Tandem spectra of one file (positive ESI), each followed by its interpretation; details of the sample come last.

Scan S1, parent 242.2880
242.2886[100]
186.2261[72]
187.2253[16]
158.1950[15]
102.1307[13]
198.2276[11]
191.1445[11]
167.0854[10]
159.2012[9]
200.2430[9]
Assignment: Neutral losses: C3H6 to 200.2430, C4H8 to 186.2261. RT 318 s.

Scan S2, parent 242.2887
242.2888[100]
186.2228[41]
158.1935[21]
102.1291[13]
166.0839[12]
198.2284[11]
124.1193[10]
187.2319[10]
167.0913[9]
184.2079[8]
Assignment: Unassigned. RT 384 s.

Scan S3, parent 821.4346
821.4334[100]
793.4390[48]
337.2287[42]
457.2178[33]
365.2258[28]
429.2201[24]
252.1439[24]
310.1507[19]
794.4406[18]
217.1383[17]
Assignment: Neutral losses: CO to 793.4390. RT 269 s.

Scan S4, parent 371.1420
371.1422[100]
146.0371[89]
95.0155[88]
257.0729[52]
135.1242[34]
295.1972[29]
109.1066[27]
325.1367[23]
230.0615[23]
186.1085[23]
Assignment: Neutral losses: CH2O2 to 325.1367. Ranked ion formulas (unconfirmed): C20H23N2O3S+ (72% of fragment height). Top candidate: [M+H]+ of C20H22N2O3S. If C20H23N2O3S+: peaks explained: 325.1367 C19H21N2OS+, 230.0615 C13H12NOS+, 95.0155 C2H7O2S+. RT 286 s.

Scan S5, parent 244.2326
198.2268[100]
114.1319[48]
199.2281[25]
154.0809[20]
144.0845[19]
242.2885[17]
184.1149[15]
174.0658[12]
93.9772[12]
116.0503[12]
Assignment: Neutral losses: CH2O2 to 198.2268. RT 268 s.

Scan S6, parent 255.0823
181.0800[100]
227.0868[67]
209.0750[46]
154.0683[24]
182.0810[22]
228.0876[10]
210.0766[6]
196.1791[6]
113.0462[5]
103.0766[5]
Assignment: Neutral losses: CO to 227.0868, CH2O2 to 209.0750, C2H2O3 to 181.0800. Ranked ion formulas (unconfirmed): C11H15N2O3S+ (76% of fragment height). RT 284 s.

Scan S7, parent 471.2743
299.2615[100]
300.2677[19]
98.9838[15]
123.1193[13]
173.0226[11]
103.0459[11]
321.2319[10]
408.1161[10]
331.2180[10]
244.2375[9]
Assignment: Likely the lipid LPG 15:0 (C21H43O9P, [M+H]+). RT 392 s.
Annotated peaks: m/z 98.9838 H4O4P+ | m/z 299.2615 C18H35O3+

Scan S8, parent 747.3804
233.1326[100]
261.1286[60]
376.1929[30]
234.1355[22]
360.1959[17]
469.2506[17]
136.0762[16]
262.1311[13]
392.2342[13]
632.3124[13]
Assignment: Likely formula C39H50N6O9 ([M+H]+, ion C39H51N6O9+). This scan alone may not settle the call. RT 259 s.
Annotated peaks: m/z 136.0762 C8H10NO+ | m/z 233.1326 C18H17+ | m/z 632.3124 C34H42N5O7+

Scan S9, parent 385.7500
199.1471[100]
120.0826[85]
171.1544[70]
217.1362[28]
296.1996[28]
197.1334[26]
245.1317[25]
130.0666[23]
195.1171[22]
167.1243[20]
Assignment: Not annotated. RT 257 s.

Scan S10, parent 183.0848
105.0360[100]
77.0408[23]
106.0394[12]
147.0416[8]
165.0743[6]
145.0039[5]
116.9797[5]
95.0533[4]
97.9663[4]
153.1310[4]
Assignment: Ranked ion formulas (unconfirmed): C10H15OS+ (32% of fragment height). RT 346 s.

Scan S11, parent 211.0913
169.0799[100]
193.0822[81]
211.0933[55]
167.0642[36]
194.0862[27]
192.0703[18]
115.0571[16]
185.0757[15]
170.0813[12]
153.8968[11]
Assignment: Neutral losses: H2O to 193.0822, C2H2O to 169.0799. RT 298 s.

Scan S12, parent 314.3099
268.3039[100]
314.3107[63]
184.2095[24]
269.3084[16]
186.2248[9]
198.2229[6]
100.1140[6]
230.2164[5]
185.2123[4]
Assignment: Neutral losses: CH2O2 to 268.3039. Fragments with one fitting formula: 100.1140 C6H14N+. RT 331 s.

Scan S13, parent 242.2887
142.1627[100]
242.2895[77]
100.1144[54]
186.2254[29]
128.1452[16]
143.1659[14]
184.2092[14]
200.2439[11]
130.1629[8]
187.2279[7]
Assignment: Neutral losses: C3H6 to 200.2439, C4H8 to 186.2254. Fragments with one fitting formula: 128.1452 C8H18N+. RT 286 s.

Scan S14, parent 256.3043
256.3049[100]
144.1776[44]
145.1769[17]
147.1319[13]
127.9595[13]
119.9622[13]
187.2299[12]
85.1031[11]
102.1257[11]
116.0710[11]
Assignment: Fragments with one fitting formula: 85.1031 C6H13+. RT 400 s.

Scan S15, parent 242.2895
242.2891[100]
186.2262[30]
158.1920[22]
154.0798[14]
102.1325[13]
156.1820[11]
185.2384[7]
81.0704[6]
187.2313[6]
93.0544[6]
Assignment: Neutral losses: C4H8 to 186.2262. RT 354 s.

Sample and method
Source given for the study: environmental samples
MS platform: maXis
Preparation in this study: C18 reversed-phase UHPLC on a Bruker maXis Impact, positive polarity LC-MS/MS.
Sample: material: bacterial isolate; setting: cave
Data set: Cave Bacteria Metabolic Profiling
